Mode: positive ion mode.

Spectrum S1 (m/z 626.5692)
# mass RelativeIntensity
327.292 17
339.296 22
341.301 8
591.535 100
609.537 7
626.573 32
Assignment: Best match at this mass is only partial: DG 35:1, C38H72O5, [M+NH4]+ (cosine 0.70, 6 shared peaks). Formula: undetermined. Mass differences fit H2O + NH3 to 591.535. Retention 497 s.

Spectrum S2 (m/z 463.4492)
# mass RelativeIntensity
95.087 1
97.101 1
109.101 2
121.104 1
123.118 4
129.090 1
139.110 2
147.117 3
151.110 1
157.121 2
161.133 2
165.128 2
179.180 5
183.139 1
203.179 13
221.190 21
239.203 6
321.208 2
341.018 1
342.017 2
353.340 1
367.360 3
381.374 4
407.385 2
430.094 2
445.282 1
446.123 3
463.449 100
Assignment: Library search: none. Ranked ion formulas (unconfirmed): C31H59O2+ (score 0.53, explains 61%). If C31H59O2+: main product ions: 407.385 C27H51O2+, 381.374 C25H49O2+, 353.340 C23H45O2+, 221.190 C15H25O+, 203.179 C15H23+, 179.180 C13H23+, 165.128 C11H17O+, 161.133 C12H17+, 157.121 C9H17O2+, 147.117 C11H15+, 129.090 C7H13O2+, 109.101 C8H13+, 97.101 C7H13+. Retention 521 s.

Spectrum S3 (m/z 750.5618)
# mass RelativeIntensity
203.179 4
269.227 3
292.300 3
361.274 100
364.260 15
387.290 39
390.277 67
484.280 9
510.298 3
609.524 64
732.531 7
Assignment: Best ion formula, uncertain: C40H81NO9P+. Retention 407 s.
Peak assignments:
  387.290 C25H39O3+
  364.260 C18H39NO4P+
  361.274 C23H37O3+
  203.179 C15H23+

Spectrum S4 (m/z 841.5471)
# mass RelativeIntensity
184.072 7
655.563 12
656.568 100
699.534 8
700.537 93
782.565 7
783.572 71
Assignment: Best ion formula, uncertain: C44H82NaO11S+. Another ion of the same compound would help confirm this. Retention 381 s.

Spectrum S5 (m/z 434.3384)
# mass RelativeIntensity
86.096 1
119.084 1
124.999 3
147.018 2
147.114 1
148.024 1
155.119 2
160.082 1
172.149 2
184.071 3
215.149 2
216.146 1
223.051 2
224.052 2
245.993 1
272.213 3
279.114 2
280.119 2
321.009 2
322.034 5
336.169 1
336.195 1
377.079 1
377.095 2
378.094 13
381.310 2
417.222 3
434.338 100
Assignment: Best ion formula, uncertain: C23H49NO4P+. Retention 122 s.

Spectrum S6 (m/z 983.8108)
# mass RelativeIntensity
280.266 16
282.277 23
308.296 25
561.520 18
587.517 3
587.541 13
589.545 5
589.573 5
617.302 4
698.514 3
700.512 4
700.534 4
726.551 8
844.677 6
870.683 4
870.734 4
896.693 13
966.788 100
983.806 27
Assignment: Best ion formula, uncertain: C57H112N2O8P+. Another ion of the same compound would help confirm this. Retention 519 s.
Peak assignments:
  983.806 C57H112N2O8P+ precursor
  966.788 C57H109NO8P+
  844.677 C48H95NO8P+
  308.296 C20H38NO+
  282.277 C18H36NO+

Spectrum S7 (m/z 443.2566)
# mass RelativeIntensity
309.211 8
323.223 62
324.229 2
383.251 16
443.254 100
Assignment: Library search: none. Ranked ion formulas (unconfirmed): C22H39N2O5S+ (score 0.22, explains 95%). Retention 198 s.

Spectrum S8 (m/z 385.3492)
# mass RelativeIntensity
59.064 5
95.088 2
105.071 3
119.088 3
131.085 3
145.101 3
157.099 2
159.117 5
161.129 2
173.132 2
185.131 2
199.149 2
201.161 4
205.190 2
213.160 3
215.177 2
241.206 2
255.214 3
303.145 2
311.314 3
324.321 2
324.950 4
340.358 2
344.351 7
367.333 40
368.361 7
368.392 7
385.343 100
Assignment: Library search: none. Formula: undetermined. Small ions: 159.117 C12H15+, 145.101 C11H13+, 131.085 C10H11+. Retention 271 s.

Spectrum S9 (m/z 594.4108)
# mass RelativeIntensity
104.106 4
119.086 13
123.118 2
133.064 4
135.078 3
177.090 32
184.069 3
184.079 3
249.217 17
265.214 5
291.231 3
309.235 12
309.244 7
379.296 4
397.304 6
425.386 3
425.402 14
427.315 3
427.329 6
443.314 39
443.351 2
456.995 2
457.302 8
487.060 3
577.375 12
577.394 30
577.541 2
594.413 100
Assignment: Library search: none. Formula: undetermined. Small ions: 119.086 C9H11+, 104.106 C5H14NO+. Retention 322 s.

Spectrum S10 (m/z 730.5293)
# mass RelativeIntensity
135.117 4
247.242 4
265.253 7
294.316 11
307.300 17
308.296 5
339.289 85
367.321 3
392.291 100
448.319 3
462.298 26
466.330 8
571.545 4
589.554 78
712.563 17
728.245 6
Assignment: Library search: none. Ranked ion formulas (unconfirmed): C40H78NO6P2+ (score 0.22, explains 91%). Retention 465 s.

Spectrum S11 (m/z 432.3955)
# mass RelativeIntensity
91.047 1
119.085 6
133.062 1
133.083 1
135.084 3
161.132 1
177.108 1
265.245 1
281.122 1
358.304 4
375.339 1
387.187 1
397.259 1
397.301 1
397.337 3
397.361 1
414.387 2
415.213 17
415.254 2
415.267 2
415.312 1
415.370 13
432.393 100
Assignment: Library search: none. Formula: undetermined. Mass differences fit NH3 to 415.370, H2O to 414.387. Retention 273 s.

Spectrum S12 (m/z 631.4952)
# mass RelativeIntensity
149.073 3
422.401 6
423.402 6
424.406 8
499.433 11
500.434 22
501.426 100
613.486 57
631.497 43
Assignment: Best ion formula, uncertain: C35H69N2O5S+. The selected precursor is its M+2 isotope peak. Retention 394 s.

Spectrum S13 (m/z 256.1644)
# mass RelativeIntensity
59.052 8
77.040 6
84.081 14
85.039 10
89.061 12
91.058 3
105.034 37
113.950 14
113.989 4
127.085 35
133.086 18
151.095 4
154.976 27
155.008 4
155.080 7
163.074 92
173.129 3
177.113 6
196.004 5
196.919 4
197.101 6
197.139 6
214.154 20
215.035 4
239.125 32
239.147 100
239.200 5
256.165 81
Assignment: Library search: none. Formula: undetermined. Mass differences fit C2H2O to 214.154. Small ions: 89.061 C4H9O2+, 85.039 C3H5N2O+, 84.081 C5H10N+. Retention 228 s.

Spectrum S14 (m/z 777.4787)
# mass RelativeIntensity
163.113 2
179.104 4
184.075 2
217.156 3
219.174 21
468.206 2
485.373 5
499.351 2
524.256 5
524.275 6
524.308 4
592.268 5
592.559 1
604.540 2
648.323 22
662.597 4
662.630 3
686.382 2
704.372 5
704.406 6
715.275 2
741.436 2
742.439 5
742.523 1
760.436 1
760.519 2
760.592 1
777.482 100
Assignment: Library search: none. Formula: undetermined. Mass differences fit H2O + NH3 to 742.439. Small ions: 163.113 C11H15O+. Retention 235 s.

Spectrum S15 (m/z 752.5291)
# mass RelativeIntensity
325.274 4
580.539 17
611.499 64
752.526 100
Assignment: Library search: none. Ranked ion formulas (unconfirmed): C42H74NO10+ (score 0.17, explains 93%). Retention 377 s.

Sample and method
Organism: Mus musculus
Treatment: high-fat diet plus streptozotocin, diet reversed to control
Strain: C57BL/6
Material: sciatic nerve
Time: 24 weeks of age
Study: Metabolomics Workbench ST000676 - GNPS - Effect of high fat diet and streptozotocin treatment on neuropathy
